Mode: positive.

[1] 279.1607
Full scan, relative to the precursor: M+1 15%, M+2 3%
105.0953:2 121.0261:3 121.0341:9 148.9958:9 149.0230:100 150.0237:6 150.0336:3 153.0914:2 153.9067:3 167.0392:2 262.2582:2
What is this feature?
Ion formula C16H23O4+; adduct and structure open. Likely class: Benzene and substituted derivatives. This scan alone may not settle the call. Retention time: 1.3 min. CE 20.
Possible structures for C16H22O4 [M+H]+ (probability): Dibutyl phthalate, CCCCOC(=O)c1ccccc1C(=O)OCCCC 0.30; Diisobutyl phthalate, CC(C)COC(=O)c1ccccc1C(=O)OCC(C)C 0.05; not listed 0.65

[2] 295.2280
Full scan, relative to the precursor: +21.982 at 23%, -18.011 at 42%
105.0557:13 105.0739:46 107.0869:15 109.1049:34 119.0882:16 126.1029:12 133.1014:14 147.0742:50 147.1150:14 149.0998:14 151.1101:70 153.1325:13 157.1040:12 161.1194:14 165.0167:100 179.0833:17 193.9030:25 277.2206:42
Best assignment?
Best ion formula, uncertain: C18H31O3+. This scan alone may not settle the call. Some main peaks are unassigned, so the spectrum may be mixed. Retention time: 1.5 min. CE 20.

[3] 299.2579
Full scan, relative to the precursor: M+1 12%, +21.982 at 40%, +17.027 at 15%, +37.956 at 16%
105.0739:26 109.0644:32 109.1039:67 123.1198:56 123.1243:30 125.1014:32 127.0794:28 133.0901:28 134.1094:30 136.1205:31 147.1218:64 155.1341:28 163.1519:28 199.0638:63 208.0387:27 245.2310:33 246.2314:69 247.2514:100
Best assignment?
Best ion formula, uncertain: C18H35O3+. This spectrum alone may not be enough to confirm it. Some main peaks are unassigned, so the spectrum may be mixed. Retention time: 2.1 min. CE 20.

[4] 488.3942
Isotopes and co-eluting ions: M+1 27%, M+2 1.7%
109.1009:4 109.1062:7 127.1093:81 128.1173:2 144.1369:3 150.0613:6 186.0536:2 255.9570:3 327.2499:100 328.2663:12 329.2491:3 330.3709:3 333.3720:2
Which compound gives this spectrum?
Best ion formula, uncertain: C27H54NO6+. This spectrum alone may not be enough to confirm it. Retention time: 3.7 min. CE 20.

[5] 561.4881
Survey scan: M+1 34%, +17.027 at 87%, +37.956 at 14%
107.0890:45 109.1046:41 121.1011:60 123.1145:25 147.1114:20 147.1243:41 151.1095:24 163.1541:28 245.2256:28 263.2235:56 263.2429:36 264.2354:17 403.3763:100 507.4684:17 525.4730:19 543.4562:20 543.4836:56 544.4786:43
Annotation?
Best ion formula, uncertain: C36H65O4+. Some main peaks are unassigned, so the spectrum may be mixed. Retention time: 4.8 min. CE 20.

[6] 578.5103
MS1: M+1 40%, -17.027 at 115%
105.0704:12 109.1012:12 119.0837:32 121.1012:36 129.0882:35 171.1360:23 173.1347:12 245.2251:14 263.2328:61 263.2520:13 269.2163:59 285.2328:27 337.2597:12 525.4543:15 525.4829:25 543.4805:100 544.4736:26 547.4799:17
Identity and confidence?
Low-mass fragments fit 121.1012 C9H13+, 109.1012 C8H13+, 105.0704 C8H9+. Retention time: 4.8 min. CE 20.

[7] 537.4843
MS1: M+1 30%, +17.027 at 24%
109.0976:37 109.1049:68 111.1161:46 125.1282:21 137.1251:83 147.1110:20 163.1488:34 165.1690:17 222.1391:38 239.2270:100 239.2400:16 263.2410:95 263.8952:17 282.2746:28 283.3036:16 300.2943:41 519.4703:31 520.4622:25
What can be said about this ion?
Neutral losses: NH3 to 520.4622. Low-mass fragments fit 163.1488 C12H19+, 111.1161 C8H15+. Retention time: 5.1 min. CE 20.

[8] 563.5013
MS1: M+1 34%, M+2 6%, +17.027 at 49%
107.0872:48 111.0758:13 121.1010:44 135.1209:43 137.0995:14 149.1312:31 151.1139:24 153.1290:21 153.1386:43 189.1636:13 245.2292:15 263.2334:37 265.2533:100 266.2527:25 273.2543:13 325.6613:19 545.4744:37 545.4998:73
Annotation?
Best ion formula, uncertain: C36H67O4+. Some main peaks are unassigned, so the spectrum may be mixed. Retention time: 5.1 min. CE 20.

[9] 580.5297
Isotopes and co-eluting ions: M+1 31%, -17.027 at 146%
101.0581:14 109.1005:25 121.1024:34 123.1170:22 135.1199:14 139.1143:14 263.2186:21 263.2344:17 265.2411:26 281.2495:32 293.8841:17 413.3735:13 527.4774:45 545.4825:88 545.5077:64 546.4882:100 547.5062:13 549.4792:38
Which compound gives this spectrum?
Best ion formula, uncertain: C36H70NO4+. Retention time: 5.2 min. CE 20.

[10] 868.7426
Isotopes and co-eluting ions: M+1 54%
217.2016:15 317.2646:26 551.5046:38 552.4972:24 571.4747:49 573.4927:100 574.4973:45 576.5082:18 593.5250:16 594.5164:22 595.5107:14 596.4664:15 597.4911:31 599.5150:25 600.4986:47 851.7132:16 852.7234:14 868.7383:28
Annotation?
Best ion formula, uncertain: C55H98NO6+. Retention time: 7.9 min. CE 20.

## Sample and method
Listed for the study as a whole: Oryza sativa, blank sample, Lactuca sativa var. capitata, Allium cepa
Instrument: Waters Xevo G2 Q-Tof
Run details: tissue: caryopsis; cultivar: Koshihikari; organism: Oryza sativa
Project: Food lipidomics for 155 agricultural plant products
